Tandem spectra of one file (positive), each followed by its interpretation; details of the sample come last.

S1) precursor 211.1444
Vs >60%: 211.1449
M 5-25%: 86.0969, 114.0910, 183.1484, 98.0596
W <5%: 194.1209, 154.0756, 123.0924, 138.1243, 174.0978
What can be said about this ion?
Tentatively Cyclo(proline-leucine), CC(C)CC1NC(=O)C2CCCN2C1=O or a related isomer (C11H18N2O2, [M+H]+). tR 319 s.
Structure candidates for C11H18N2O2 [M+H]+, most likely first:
Cyclo(proline-leucine), CC(C)CC1NC(=O)C2CCCN2C1=O, p=0.56
CCCCC1NC(=O)C2CCCN2C1=O, p=0.09
none of these, p=0.35
Peak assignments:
211.1449 precursor
183.1484 C10H19N2O+ (CO lost)
123.0924 C7H11N2+ (C4H8O2 lost)
114.0910 C6H12NO+ (C5H7NO lost)
98.0596 C5H8NO+
86.0969 C5H12N+

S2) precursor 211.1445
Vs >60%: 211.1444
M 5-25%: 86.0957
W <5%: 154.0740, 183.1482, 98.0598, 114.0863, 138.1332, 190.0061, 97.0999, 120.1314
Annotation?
Tentatively Cyclo(proline-leucine), CC(C)CC1NC(=O)C2CCCN2C1=O or a related isomer (C11H18N2O2, [M+H]+). Class: Carboxylic acids and derivatives. tR 320 s.
Structure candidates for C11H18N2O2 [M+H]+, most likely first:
Cyclo(proline-leucine), CC(C)CC1NC(=O)C2CCCN2C1=O, p=0.32
CCCCC1NC(=O)C2CCCN2C1=O, p=0.07
none of these, p=0.61
Peak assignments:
211.1444 precursor
183.1482 C10H19N2O+ (CO lost)
154.0740 C7H10N2O2+•
98.0598 C5H8NO+
97.0999 C7H13+
86.0957 C5H12N+

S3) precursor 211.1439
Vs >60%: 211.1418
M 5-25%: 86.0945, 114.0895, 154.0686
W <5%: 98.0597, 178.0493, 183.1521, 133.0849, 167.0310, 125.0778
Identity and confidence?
Composition C11H19N2O2+; not identified further. tR 322 s.

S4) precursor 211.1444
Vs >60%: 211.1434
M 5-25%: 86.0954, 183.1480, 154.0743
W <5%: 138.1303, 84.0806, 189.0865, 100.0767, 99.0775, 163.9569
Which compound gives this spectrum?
Tentatively Cyclo(proline-leucine), CC(C)CC1NC(=O)C2CCCN2C1=O or a related isomer (C11H18N2O2, [M+H]+). Class: Carboxylic acids and derivatives. tR 324 s.
Structure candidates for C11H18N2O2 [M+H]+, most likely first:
Cyclo(proline-leucine), CC(C)CC1NC(=O)C2CCCN2C1=O, p=0.56
CCCCC1NC(=O)C2CCCN2C1=O, p=0.05
none of these, p=0.39
Peak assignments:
211.1434 precursor
183.1480 C10H19N2O+ (CO lost)
154.0743 C7H10N2O2+•
86.0954 C5H12N+
84.0806 C5H10N+

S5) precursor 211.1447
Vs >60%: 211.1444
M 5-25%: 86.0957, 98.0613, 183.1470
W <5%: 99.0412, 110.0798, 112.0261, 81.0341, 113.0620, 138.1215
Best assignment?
Best ion formula, uncertain: C11H19N2O2+. tR 325 s.

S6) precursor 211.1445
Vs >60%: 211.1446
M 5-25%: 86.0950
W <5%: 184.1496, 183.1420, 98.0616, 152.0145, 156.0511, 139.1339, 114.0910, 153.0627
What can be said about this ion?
Best ion formula, uncertain: C11H19N2O2+. tR 326 s.

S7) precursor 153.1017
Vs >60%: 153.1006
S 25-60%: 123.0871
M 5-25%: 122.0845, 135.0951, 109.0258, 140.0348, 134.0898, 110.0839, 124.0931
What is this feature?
Composition C8H13N2O+; not identified further. This scan alone may not settle the call. tR 329 s.

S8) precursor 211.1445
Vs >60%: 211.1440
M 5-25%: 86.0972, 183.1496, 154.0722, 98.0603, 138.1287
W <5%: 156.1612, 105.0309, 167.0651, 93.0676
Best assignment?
Tentatively Cyclo(proline-leucine), CC(C)CC1NC(=O)C2CCCN2C1=O or a related isomer (C11H18N2O2, [M+H]+). Class: Carboxylic acids and derivatives. tR 331 s.
Structure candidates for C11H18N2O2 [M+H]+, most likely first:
Cyclo(proline-leucine), CC(C)CC1NC(=O)C2CCCN2C1=O, p=0.44
CCCCC1NC(=O)C2CCCN2C1=O, p=0.07
none of these, p=0.49
Peak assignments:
211.1440 precursor
183.1496 C10H19N2O+ (CO lost)
154.0722 C7H10N2O2+•
98.0603 C5H8NO+
86.0972 C5H12N+

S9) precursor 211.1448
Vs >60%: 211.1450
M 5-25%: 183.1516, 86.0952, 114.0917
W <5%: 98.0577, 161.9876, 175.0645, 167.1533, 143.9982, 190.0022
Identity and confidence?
Composition C11H19N2O2+; not identified further. tR 336 s.

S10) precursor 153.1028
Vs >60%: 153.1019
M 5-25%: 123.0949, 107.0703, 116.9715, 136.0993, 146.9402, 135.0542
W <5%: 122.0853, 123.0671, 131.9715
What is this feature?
Composition C8H13N2O+; not identified further. This scan alone may not settle the call. tR 336 s.

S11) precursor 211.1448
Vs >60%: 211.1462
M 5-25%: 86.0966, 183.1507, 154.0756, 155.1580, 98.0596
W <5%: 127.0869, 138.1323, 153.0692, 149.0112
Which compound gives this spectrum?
Low-mass fragments fit 127.0869 C6H11N2O+, 86.0966 C5H12N+. Often a marker: 86.0966 (leucine or isoleucine immonium); isomers are possible. No confident formula. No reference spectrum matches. tR 336 s.

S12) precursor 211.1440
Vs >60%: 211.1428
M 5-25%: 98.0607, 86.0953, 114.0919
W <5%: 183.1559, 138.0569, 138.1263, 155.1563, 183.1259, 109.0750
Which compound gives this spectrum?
Ion C11H19N2O2+, likely [M+H]+ of C11H18N2O2; structure open. Class: Carboxylic acids and derivatives. tR 340 s.
Peak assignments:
211.1428 precursor
138.1263 C9H16N+ (C2H3NO2 lost)
114.0919 C6H12NO+ (C5H7NO lost)
109.0750 C6H9N2+
98.0607 C5H8NO+
86.0953 C5H12N+

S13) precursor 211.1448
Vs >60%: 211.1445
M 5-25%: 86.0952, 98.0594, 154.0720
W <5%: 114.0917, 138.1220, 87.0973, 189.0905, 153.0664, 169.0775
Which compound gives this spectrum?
Tentatively Cyclo(proline-leucine), CC(C)CC1NC(=O)C2CCCN2C1=O or a related isomer (C11H18N2O2, [M+H]+). Class: Carboxylic acids and derivatives. tR 340 s.
Structure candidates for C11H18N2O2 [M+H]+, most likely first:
Cyclo(proline-leucine), CC(C)CC1NC(=O)C2CCCN2C1=O, p=0.44
CCCCC1NC(=O)C2CCCN2C1=O, p=0.14
none of these, p=0.42
Peak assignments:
211.1445 precursor
154.0720 C7H10N2O2+•
153.0664 C7H9N2O2+ (C4H10 lost)
114.0917 C6H12NO+ (C5H7NO lost)
98.0594 C5H8NO+
86.0952 C5H12N+

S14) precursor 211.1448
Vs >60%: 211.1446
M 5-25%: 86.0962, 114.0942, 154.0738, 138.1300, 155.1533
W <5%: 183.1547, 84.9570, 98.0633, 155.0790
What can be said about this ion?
Tentatively Cyclo(proline-leucine), CC(C)CC1NC(=O)C2CCCN2C1=O or a related isomer (C11H18N2O2, [M+H]+). tR 341 s.

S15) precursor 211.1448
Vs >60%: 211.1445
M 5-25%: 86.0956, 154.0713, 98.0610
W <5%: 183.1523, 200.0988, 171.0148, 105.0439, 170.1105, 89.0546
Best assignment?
Tentatively Cyclo(proline-leucine), CC(C)CC1NC(=O)C2CCCN2C1=O or a related isomer (C11H18N2O2, [M+H]+). Class: Carboxylic acids and derivatives. tR 344 s.
Structure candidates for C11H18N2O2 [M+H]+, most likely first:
Cyclo(proline-leucine), CC(C)CC1NC(=O)C2CCCN2C1=O, p=0.32
CCCCC1NC(=O)C2CCCN2C1=O, p=0.04
none of these, p=0.64
Peak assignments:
211.1445 precursor
105.0439 C6H5N2+
98.0610 C5H8NO+
86.0956 C5H12N+

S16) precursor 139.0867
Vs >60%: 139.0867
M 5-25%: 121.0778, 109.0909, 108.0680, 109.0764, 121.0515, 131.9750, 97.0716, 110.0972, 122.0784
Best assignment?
Best ion formula, uncertain: C7H11N2O+. tR 348 s.

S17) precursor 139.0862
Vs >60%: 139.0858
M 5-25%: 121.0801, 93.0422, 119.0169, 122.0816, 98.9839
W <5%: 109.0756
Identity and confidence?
Best ion formula, uncertain: C7H11N2O+. This scan alone may not settle the call. tR 350 s.

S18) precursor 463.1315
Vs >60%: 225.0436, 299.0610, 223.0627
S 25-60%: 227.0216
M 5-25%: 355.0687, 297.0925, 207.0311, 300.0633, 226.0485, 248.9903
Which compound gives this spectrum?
Best ion formula, uncertain: C23H22F3N2O3S+. tR 357 s.

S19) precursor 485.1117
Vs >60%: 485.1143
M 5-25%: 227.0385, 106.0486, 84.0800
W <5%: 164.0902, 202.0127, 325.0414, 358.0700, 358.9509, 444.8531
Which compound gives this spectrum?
Best ion formula, uncertain: C23H21F3N2NaO3S+. Another ion of the same compound would help confirm this. tR 357 s.
Peak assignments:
485.1143 precursor
164.0902 C7H15FNS+
106.0486 C3H8NO3+
84.0800 C5H10N+

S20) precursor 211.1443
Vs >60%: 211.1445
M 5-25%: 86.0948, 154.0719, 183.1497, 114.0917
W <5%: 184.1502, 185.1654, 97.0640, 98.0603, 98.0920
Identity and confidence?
Composition C11H19N2O2+; not identified further. tR 358 s.

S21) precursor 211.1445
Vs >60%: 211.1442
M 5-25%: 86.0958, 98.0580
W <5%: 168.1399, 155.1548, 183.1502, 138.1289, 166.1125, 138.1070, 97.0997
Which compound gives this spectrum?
Ion C11H19N2O2+, likely [M+H]+ of C11H18N2O2; structure open. tR 359 s.

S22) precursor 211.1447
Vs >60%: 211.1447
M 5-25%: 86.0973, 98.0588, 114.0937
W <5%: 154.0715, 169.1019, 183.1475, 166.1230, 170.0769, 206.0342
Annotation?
Ion C11H19N2O2+, likely [M+H]+ of C11H18N2O2; structure open. tR 359 s.

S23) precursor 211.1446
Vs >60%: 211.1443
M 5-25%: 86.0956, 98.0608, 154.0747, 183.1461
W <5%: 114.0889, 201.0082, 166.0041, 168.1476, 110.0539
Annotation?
Tentatively Cyclo(proline-leucine), CC(C)CC1NC(=O)C2CCCN2C1=O or a related isomer (C11H18N2O2, [M+H]+). tR 360 s.

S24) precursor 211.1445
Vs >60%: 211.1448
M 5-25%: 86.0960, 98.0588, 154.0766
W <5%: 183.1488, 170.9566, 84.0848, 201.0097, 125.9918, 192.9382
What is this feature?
Ion C11H19N2O2+, likely [M+H]+ of C11H18N2O2; structure open. Class: Carboxylic acids and derivatives. tR 364 s.
Structure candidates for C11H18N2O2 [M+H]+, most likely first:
Cyclo(proline-leucine), CC(C)CC1NC(=O)C2CCCN2C1=O, p=0.17
CC(C)CC1C(=O)NC2CCCC(=O)N21, p=0.03
none of these, p=0.80
Peak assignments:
211.1448 precursor
183.1488 C10H19N2O+ (CO lost)
98.0588 C5H8NO+
86.0960 C5H12N+

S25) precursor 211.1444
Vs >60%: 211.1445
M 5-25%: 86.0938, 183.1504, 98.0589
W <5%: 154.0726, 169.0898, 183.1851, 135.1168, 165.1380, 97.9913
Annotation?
Best ion formula, uncertain: C11H19N2O2+. tR 364 s.

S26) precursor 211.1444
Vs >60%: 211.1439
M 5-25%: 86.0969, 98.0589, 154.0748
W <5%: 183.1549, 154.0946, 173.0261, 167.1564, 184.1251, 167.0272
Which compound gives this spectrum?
Ion C11H19N2O2+, likely [M+H]+ of C11H18N2O2; structure open. tR 372 s.

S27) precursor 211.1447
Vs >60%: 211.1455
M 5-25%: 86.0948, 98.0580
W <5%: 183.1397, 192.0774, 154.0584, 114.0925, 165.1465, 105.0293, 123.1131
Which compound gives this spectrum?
No confident formula. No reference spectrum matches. tR 374 s.

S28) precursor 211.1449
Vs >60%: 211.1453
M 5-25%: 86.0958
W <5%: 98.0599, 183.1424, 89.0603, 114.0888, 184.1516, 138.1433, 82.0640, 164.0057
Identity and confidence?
Ion C11H19N2O2+, likely [M+H]+ of C11H18N2O2; structure open. Class: Carboxylic acids and derivatives. tR 378 s.
Structure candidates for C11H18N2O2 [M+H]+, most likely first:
Cyclo(proline-leucine), CC(C)CC1NC(=O)C2CCCN2C1=O, p=0.11
CCCCC1NC(=O)C2CCCN2C1=O, p=0.06
none of these, p=0.83
Peak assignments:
211.1453 precursor
98.0599 C5H8NO+
86.0958 C5H12N+
82.0640 C5H8N+

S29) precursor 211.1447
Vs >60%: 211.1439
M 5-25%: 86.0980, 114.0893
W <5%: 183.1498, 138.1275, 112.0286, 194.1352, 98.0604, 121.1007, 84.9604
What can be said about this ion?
Ion C11H19N2O2+, likely [M+H]+ of C11H18N2O2; structure open. tR 379 s.

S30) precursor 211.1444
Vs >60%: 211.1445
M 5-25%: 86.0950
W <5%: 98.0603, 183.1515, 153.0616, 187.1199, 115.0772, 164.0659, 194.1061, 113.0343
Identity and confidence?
Ion C11H19N2O2+, likely [M+H]+ of C11H18N2O2; structure open. tR 380 s.
Structure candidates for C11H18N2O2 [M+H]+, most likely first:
Cyclo(proline-leucine), CC(C)CC1NC(=O)C2CCCN2C1=O, p=0.17
CCCCC1NC(=O)C2CCCN2C1=O, p=0.08
none of these, p=0.75
Peak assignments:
211.1445 precursor
113.0343 C4H5N2O2+ (C7H14 lost)
98.0603 C5H8NO+
86.0950 C5H12N+

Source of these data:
MS platform: maXis
Study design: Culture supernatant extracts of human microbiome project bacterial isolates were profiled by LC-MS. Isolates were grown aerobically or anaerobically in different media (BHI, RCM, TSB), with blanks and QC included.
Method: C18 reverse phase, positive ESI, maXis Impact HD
Run type: blank
Project: HMP cultures full set
Keywords: bacteria, cultures, gut
